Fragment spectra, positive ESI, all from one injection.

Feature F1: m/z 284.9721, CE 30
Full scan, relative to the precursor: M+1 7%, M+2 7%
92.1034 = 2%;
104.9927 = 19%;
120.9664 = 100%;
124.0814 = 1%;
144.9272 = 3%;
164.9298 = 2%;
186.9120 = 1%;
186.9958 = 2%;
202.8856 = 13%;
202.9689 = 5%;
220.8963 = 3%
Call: Reads as inorganic or metal-containing ion. RT 19 s.

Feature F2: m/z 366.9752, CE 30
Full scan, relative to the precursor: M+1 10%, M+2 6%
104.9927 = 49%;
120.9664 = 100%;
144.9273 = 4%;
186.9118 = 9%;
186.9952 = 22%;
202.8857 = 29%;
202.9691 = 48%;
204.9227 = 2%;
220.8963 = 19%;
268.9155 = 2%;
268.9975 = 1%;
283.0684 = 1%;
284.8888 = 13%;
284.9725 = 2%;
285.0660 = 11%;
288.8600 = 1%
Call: Probably not a sample metabolite as such: salt cluster ion, C6H12O10PNa4+. RT 19 s.

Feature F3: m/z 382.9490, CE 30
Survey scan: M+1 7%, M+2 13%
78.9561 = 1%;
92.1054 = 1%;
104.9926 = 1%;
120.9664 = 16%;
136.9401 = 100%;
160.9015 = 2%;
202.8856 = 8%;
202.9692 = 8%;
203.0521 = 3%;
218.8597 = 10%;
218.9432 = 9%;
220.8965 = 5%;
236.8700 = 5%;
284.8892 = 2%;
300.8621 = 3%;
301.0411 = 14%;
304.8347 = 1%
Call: Reads as inorganic or metal-containing ion. RT 19 s.

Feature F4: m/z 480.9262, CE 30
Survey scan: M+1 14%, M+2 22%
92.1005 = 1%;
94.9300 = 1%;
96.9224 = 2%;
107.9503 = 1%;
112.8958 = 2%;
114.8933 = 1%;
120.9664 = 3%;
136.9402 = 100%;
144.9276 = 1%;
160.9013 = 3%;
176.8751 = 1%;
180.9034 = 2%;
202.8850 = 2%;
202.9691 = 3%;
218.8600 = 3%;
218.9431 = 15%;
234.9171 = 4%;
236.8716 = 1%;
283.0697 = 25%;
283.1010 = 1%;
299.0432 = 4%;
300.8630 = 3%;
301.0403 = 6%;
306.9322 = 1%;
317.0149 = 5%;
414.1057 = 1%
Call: Reads as inorganic or metal-containing ion. RT 19 s.

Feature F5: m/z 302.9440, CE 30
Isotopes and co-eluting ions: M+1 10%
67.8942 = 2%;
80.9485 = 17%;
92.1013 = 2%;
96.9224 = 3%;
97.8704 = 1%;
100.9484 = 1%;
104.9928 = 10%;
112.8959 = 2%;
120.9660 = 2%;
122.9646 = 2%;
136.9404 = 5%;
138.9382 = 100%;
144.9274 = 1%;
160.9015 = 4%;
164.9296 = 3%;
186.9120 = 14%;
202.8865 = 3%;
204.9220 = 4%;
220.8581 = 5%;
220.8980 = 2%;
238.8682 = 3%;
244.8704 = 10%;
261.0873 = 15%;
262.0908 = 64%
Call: Reads as inorganic or metal-containing ion. RT 20 s.

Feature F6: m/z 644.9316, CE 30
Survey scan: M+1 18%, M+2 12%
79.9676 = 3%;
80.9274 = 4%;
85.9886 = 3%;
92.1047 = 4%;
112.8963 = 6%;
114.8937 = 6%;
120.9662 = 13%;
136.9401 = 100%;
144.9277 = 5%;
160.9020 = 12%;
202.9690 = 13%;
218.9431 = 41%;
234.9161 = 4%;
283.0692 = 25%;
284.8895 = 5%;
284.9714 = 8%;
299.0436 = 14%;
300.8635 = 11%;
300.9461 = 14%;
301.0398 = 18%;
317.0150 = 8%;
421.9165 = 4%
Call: Reads as inorganic or metal-containing ion. RT 20 s.

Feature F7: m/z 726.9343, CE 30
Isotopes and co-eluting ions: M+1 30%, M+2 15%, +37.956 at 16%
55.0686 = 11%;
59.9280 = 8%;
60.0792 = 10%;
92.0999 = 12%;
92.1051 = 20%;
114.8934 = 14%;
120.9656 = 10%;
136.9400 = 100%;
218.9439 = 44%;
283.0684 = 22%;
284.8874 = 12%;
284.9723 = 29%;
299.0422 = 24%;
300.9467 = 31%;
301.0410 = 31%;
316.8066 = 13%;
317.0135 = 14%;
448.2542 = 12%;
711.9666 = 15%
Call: Probably not a sample metabolite as such: salt cluster ion, C14H24O18PNa6K2+. A better scan would help confirm this. RT 20 s.

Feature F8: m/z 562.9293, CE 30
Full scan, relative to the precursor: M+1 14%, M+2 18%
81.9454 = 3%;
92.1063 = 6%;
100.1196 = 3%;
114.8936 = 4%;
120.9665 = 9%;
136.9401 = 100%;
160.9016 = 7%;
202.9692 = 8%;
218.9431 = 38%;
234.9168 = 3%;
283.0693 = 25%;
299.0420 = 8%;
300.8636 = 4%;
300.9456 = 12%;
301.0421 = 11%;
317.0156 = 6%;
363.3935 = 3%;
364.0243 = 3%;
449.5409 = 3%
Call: Reads as inorganic or metal-containing ion. RT 21 s.

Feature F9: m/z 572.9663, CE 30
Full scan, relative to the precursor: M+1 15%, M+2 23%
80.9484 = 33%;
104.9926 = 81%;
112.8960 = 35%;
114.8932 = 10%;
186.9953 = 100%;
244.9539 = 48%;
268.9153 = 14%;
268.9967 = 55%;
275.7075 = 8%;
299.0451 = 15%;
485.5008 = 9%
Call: Probably not a sample metabolite as such: salt cluster ion, C12H18O12ClNa8+. RT 21 s.

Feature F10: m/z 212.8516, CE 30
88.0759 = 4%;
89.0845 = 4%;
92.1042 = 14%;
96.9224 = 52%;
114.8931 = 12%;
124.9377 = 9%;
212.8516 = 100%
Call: Reads as inorganic or metal-containing ion. RT 21 s.

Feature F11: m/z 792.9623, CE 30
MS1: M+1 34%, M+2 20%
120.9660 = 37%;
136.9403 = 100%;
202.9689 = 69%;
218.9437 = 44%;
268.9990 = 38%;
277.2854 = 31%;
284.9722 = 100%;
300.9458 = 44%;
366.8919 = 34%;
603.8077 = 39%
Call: Probably not a sample metabolite as such: salt cluster ion, C16H27O20PNa8K+. RT 21 s.

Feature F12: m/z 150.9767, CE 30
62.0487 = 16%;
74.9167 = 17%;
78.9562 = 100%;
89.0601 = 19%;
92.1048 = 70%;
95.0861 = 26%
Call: No formula scored well. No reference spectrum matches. RT 21 s.

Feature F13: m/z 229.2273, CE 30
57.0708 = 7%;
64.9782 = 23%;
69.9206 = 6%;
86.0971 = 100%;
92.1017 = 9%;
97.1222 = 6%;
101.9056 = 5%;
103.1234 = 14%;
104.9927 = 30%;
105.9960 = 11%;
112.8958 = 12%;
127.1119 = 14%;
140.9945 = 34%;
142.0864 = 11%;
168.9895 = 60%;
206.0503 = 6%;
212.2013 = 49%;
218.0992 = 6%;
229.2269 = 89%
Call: Ion C13H29N2O+, likely [M+H]+ of C13H28N2O; structure open. The spectrum may be mixed. RT 22 s.

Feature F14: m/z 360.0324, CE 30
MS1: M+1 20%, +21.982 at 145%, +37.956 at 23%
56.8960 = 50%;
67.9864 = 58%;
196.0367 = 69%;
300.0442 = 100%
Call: The ion is C11H15KNO10+. Another ion of the same compound would help confirm this. Some main peaks are unassigned, so the spectrum may be mixed. RT 22 s.

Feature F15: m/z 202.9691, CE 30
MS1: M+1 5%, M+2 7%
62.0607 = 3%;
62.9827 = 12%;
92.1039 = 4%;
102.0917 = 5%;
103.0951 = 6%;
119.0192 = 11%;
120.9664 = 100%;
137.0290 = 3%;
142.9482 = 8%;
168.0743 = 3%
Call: Probably not a sample metabolite as such: salt cluster ion, C2H6O6PNa2+. RT 22 s.

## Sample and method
Source: Homo sapiens
Mass spectrometer: Thermo Q Exactive Orbitrap
Material: cultured CD34+-derived reticulocytes
Method: lipidomics, positive mode
Extract: MeOH:MeCN:H2O (5:3:2)
Study: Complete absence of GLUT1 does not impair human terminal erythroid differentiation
